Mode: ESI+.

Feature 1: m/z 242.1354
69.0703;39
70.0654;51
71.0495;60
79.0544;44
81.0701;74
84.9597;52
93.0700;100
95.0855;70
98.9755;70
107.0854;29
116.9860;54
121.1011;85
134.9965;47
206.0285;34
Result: Small ions: 71.0495 C4H7O+, 70.0654 C4H8N+, 69.0703 C5H9+. Commonly read as 70.0654 (proline immonium), though other structures fit. No confident formula. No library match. tR 5.0 min.

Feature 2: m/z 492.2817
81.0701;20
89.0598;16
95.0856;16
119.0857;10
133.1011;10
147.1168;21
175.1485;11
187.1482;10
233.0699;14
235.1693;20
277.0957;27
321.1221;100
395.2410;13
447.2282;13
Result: Ion formula probably C23H42NO10+. This scan alone may not settle the call. Some main peaks are unassigned, so the spectrum may be mixed. tR 5.2 min.

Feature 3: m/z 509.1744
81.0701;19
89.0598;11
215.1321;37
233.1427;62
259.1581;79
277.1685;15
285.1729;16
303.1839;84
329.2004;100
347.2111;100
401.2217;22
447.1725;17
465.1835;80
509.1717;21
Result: Neutral losses: CO2 to 465.1835. Small ions: 89.0598 C4H9O2+, 81.0701 C6H9+. No confident formula. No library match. tR 5.3 min.

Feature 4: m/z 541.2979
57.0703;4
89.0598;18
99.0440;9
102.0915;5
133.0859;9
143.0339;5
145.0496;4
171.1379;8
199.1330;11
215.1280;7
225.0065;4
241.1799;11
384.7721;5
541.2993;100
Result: C26H46NaO10+; most likely C26H46O10 as [M+Na]+. No structure assigned. This ion alone may not settle the call. tR 5.4 min.
Peak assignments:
  m/z 57.0703 C4H9+
  m/z 89.0598 C4H9O2+
  m/z 99.0440 C5H7O2+
  m/z 143.0339 C6H7O4+
  m/z 145.0496 C6H9O4+
  m/z 171.1379 C10H19O2+
  m/z 199.1330 C11H19O3+
  m/z 215.1280 C11H19O4+
  m/z 241.1799 C14H25O3+
  m/z 541.2993 C26H46NaO10+ precursor

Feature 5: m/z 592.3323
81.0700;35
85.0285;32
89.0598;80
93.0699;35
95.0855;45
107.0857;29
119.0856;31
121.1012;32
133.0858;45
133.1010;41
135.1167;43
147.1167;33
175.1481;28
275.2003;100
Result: Ion formula probably C28H50NO12+. This ion alone may not settle the call. tR 5.6 min.
Peak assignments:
  m/z 81.0700 C6H9+
  m/z 85.0285 C4H5O2+
  m/z 89.0598 C4H9O2+
  m/z 93.0699 C7H9+
  m/z 95.0855 C7H11+
  m/z 107.0857 C8H11+
  m/z 119.0856 C9H11+
  m/z 121.1012 C9H13+
  m/z 135.1167 C10H15+
  m/z 147.1167 C11H15+
  m/z 175.1481 C13H19+
  m/z 275.2003 C18H27O2+

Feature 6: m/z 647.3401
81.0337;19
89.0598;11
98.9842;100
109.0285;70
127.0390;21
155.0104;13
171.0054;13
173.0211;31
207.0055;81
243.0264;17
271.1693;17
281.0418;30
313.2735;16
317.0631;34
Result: Small ions: 127.0390 C6H7O3+, 109.0285 C6H5O2+, 89.0598 C4H9O2+, 81.0337 C5H5O+. Formula candidates: C33H52NaO11+ 0.29. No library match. tR 5.7 min.

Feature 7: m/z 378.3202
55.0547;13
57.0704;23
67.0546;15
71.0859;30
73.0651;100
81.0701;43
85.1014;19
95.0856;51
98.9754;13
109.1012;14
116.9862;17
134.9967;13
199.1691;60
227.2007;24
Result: Composition C20H44NO5+; not identified further. This scan alone may not settle the call. tR 5.9 min.
Chance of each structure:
  1,6,11,16,21-pentaoxacyclopentacosane, C1CCOCCCCOCCCCOCCCCOCCCCOC1 as [M+NH4]+: 0.40
  4-[4-[4-[4-(4-aminobutoxy)butoxy]butoxy]butoxy]butan-1-ol, NCCCCOCCCCOCCCCOCCCCOCCCCO as [M+H]+: 0.05
  not listed: 0.55
Peak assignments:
  m/z 55.0547 C4H7+
  m/z 57.0704 C4H9+
  m/z 67.0546 C5H7+
  m/z 71.0859 C5H11+
  m/z 73.0651 C4H9O+
  m/z 81.0701 C6H9+
  m/z 85.1014 C6H13+
  m/z 95.0856 C7H11+
  m/z 109.1012 C8H13+
  m/z 199.1691 C12H23O2+

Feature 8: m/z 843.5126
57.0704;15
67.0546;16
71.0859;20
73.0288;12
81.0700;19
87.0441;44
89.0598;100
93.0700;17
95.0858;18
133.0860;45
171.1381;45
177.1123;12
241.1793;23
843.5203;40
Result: Small ions: 171.1381 C10H19O2+, 95.0858 C7H11+, 93.0700 C7H9+, 89.0598 C4H9O2+, 87.0441 C4H7O2+, 81.0700 C6H9+, 73.0288 C3H5O2+, 71.0859 C5H11+, 67.0546 C5H7+, 57.0704 C4H9+. Commonly read as 89.0598 (polyethylene glycol unit), though other structures fit. No confident formula. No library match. tR 7.1 min.

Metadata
Source: Homo sapiens
MS platform: Q Exactive
Study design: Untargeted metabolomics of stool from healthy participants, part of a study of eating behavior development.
Method: C18 RP-UHPLC, Q Exactive, positive mode
Extract: ethanol-water (9:1)
Material: stool
Clinical group: healthy
Title: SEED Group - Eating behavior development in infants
Keywords: Metabolomics
MassIVE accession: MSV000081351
